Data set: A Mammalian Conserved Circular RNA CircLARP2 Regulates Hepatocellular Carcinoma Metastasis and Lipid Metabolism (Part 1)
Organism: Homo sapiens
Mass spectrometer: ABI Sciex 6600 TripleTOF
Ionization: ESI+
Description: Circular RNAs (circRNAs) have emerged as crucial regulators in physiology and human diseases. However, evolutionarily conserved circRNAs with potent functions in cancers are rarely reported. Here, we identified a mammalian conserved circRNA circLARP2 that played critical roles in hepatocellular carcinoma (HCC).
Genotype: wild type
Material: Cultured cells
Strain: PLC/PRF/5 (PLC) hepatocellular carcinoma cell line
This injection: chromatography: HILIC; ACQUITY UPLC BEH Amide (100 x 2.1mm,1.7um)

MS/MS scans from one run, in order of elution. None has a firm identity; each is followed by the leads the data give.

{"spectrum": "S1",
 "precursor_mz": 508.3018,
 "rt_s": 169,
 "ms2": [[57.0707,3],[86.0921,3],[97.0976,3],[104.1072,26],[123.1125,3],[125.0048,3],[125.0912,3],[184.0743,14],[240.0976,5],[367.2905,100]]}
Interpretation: Ion formula probably C24H47NO8P+. This spectrum alone may not be enough to confirm it. The spectrum may be mixed.

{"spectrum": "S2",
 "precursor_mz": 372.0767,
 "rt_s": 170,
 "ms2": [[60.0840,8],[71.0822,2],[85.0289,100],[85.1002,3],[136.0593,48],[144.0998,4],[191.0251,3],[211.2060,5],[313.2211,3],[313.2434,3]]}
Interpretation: Low-mass fragments fit 85.0289 C4H5O2+. Formula candidates: C12H22NO8S2+ (63% of fragment height). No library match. The spectrum may be mixed.

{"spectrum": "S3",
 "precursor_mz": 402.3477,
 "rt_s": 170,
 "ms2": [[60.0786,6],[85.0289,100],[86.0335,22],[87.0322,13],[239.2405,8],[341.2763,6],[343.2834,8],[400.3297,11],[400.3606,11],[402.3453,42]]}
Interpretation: The ion is C23H46NO4+. Class: Fatty Acyls. What was isolated is the M+2 isotope of that ion.

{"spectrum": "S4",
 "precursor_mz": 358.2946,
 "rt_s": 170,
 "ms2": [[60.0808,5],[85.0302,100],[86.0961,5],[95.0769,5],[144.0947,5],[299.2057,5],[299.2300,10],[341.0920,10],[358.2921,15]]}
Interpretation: The ion is C20H40NO4+. This scan alone may not settle the call. Much of the strong signal is not assigned to this ion.

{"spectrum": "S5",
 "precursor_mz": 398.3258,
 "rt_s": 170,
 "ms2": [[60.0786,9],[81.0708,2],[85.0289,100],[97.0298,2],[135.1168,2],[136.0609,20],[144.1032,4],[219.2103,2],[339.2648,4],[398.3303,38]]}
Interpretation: Ion formula probably C23H44NO4+.
Peak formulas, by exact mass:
85.0289 = C4H5O2+
136.0609 = C4H10NO4+
398.3303 = C23H44NO4+ precursor

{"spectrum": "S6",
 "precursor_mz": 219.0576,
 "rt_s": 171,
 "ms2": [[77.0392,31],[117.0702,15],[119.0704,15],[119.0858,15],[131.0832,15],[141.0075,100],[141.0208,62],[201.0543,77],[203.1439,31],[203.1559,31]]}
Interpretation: Low-mass fragments fit 119.0858 C9H11+, 117.0702 C9H9+, 77.0392 C6H5+. Formula: undetermined. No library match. The spectrum may be mixed.

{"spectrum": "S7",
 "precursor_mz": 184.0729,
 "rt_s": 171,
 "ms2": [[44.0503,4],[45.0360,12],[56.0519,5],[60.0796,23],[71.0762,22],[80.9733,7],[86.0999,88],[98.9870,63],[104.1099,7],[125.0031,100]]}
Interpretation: The ion is C5H15NO4P+. This scan alone may not settle the call. Much of the strong signal is not assigned to this ion.

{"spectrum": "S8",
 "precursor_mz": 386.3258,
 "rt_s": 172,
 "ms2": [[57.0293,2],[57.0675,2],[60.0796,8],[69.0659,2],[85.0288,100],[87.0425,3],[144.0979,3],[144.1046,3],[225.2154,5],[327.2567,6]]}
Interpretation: Ion formula probably C22H44NO4+. This scan alone may not settle the call.
Peak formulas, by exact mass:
60.0796 = C3H10N+
85.0288 = C4H5O2+

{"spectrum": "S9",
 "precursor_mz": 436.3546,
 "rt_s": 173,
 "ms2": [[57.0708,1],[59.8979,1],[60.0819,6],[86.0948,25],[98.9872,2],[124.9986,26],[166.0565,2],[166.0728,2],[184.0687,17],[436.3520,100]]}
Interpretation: Ion formula probably C23H51NO4P+. This scan alone may not settle the call.

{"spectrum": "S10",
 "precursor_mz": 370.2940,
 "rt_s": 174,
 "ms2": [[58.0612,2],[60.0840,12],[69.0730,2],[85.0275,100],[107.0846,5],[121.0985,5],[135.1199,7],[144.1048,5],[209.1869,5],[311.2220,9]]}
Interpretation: Ion formula probably C21H40NO4+. This scan alone may not settle the call.
Peak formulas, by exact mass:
85.0275 = C4H5O2+
107.0846 = C8H11+
311.2220 = C18H31O4+

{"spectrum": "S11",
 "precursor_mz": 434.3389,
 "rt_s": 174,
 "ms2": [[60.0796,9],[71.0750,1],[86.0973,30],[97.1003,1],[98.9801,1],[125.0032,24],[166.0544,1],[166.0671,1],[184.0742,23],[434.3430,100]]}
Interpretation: Likely formula C23H48NO4P ([M+H]+, ion C23H49NO4P+). Class: Organonitrogen compounds.
Peak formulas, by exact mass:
60.0796 = C3H10N+
86.0973 = C5H12N+
434.3430 = C23H49NO4P+ precursor
Candidates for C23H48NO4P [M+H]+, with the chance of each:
oleylphosphocholine, CCCCCCCCC=CCCCCCCCCOP(=O)([O-])OCC[N+](C)(C)C, p=0.30
something else, p=0.70

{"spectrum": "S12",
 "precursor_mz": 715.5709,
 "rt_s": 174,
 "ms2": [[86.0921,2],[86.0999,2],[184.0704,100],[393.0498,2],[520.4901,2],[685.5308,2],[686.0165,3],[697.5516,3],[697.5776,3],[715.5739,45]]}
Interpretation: The ion is C40H80N2O6P+.

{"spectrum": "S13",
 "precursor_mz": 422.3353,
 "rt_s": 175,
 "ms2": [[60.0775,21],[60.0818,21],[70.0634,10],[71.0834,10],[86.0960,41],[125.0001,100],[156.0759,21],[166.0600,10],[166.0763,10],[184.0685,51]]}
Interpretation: Ion formula probably C22H49NO4P+. This scan alone may not settle the call.
Peak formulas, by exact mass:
60.0818 = C3H10N+
86.0960 = C5H12N+
125.0001 = C2H6O4P+
Candidates, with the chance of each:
2-[hexadecoxy(methoxy)phosphoryl]oxyethyl-trimethylazanium, CCCCCCCCCCCCCCCCOP(=O)(OC)OCC[N+](C)(C)C as [M]+, p=0.14
2-[heptadecoxy(hydroxy)phosphoryl]oxyethyl-trimethylazanium, CCCCCCCCCCCCCCCCCOP(=O)(O)OCC[N+](C)(C)C as [M]+, p=0.09
3-[hexadecoxy(hydroxy)phosphoryl]oxypropyl-trimethylazanium, CCCCCCCCCCCCCCCCOP(=O)([O-])OCCC[N+](C)(C)C as [M+H]+, p=0.04
something else, p=0.73

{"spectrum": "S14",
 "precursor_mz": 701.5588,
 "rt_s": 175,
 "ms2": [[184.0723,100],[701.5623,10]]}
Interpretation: [M+H]+ of SM 34:2;O2, C39H77N2O6P. This scan alone may not settle the call.
Peak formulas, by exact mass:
184.0723 = C5H15NO4P+
701.5623 = C39H78N2O6P+ precursor

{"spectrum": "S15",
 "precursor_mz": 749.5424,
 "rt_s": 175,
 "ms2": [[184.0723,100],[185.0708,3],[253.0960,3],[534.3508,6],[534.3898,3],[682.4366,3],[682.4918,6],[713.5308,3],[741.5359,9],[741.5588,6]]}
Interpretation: Likely the lipid PS O-33:2 (C39H74NO9P, [M+NH4]+).
Peak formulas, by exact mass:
184.0723 = C5H15NO4P+

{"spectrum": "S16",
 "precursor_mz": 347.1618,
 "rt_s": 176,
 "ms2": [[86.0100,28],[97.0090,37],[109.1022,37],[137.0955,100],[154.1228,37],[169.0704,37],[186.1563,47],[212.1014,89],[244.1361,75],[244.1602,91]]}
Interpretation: Low-mass fragments fit 109.1022 C8H13+. Formula: undetermined. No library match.

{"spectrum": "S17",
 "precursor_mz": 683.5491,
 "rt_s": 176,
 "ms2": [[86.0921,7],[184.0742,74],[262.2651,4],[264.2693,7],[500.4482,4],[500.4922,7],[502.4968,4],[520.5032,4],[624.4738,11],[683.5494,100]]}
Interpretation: Likely the lipid SM 34:2;O2 (C39H77N2O6P, [M+H-H2O]+).
Peak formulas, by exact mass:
264.2693 = C18H34N+
500.4482 = C33H58NO2+
502.4968 = C34H64NO+
624.4738 = C36H67NO5P+
683.5494 = C39H76N2O5P+ precursor

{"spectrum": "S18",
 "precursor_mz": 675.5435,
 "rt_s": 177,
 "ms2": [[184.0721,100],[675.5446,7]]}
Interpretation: The ion is C37H76N2O6P+. This scan alone may not settle the call.
Peak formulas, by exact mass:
184.0721 = C5H15NO4P+
675.5446 = C37H76N2O6P+ precursor

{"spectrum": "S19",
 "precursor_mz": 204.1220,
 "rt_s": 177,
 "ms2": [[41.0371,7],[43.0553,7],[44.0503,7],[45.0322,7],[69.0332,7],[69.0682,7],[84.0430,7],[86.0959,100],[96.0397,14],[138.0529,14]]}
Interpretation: Ion formula probably C9H18NO4+. This spectrum alone may not be enough to confirm it. The spectrum may be mixed.
Peak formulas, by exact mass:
43.0553 = C3H7+
44.0503 = C2H6N+
45.0322 = C2H5O+
69.0332 = C4H5O+
84.0430 = C4H6NO+
86.0959 = C5H12N+

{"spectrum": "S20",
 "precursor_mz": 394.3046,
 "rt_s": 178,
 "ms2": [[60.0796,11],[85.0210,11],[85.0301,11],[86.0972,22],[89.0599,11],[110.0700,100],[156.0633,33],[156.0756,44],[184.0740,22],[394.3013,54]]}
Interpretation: Low-mass fragments fit 89.0599 C4H9O2+, 86.0972 C5H12N+, 60.0796 C3H10N+. Formula: undetermined. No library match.

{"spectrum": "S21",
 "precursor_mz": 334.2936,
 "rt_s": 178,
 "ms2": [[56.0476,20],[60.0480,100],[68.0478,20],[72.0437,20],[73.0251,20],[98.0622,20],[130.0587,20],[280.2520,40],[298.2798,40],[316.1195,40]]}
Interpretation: Ion formula probably C18H40NO4+. This scan alone may not settle the call. Much of the strong signal is not assigned to this ion.

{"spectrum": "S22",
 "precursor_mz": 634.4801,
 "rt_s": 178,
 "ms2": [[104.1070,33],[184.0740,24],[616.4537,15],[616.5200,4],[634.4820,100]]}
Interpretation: Likely formula C34H68NO7P ([M+H]+, ion C34H69NO7P+). Class: Glycerophospholipids.
Peak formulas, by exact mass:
104.1070 = C5H14NO+
634.4820 = C34H69NO7P+ precursor

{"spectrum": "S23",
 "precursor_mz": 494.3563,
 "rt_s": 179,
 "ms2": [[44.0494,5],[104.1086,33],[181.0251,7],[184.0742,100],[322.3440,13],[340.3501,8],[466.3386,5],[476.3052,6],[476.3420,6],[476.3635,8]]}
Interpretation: Ion formula probably C25H53NO6P+.
Peak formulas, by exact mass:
44.0494 = C2H6N+
181.0251 = C5H10O5P+
322.3440 = C22H44N+

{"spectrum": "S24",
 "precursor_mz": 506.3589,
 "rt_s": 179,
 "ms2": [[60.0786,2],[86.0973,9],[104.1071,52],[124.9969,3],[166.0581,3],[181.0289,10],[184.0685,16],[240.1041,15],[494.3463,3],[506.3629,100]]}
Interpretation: Likely the lipid LPC O-18:2 (C26H52NO6P, [M+H]+). This scan alone may not settle the call.
Peak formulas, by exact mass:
86.0973 = C5H12N+
104.1071 = C5H14NO+
506.3629 = C26H53NO6P+ precursor

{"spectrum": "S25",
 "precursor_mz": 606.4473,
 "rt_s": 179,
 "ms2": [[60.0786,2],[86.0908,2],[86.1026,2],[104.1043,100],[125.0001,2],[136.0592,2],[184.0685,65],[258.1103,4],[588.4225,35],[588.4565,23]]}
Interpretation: The ion is C32H65NO7P+. Much of the strong signal is not assigned to this ion.

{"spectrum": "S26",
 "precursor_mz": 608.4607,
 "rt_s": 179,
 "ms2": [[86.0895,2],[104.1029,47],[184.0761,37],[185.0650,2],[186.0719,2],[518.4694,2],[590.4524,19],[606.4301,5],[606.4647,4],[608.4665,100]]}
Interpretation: The ion is C32H67NO7P+. Class: Glycerophospholipids. This scan alone may not settle the call.
Peak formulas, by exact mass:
184.0761 = C12H10NO+
590.4524 = C32H65NO6P+
608.4665 = C32H67NO7P+ precursor

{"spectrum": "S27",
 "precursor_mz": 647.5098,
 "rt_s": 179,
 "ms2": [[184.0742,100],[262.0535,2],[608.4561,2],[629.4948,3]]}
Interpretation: Likely formula C35H71N2O6P ([M+H]+, ion C35H72N2O6P+).

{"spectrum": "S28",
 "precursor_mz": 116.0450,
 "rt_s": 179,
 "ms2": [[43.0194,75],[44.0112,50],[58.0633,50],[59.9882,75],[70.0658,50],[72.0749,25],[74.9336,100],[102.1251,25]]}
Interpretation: Ion formula probably C3H6N3O2+. Possibly formed in the source. Much of the strong signal is not assigned to this ion.

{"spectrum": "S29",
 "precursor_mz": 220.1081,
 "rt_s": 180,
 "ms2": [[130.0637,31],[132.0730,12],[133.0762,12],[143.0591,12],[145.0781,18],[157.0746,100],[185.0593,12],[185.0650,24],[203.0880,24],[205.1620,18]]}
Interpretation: Ion formula probably C11H14N3O2+. This spectrum alone may not be enough to confirm it.
Peak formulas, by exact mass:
130.0637 = C9H8N+
133.0762 = C8H9N2+
143.0591 = C9H7N2+
157.0746 = C10H9N2+

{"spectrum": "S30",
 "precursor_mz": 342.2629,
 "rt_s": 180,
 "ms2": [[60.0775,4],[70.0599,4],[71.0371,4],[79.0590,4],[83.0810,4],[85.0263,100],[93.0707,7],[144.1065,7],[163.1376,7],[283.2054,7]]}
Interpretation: Ion formula probably C19H36NO4+. Much of the strong signal is not assigned to this ion.

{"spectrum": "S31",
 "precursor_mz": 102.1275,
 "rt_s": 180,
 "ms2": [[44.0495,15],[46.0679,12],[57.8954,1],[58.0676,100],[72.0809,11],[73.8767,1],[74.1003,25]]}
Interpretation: The ion is C6H16N+. This scan alone may not settle the call. Much of the strong signal is not assigned to this ion.

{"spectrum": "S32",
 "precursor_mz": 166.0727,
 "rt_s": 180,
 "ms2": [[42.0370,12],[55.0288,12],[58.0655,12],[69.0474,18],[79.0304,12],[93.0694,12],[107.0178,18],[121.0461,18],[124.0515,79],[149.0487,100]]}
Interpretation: Likely formula C6H7N5O ([M+H]+, ion C6H8N5O+).

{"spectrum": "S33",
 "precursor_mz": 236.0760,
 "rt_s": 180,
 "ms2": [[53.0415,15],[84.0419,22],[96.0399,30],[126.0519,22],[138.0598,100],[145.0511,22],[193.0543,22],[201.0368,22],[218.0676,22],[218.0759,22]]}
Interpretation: Formula: undetermined. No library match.

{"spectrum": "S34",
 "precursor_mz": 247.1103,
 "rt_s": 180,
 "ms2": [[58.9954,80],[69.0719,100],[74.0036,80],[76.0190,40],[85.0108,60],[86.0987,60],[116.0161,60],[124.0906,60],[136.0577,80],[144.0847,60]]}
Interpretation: Formula: undetermined. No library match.
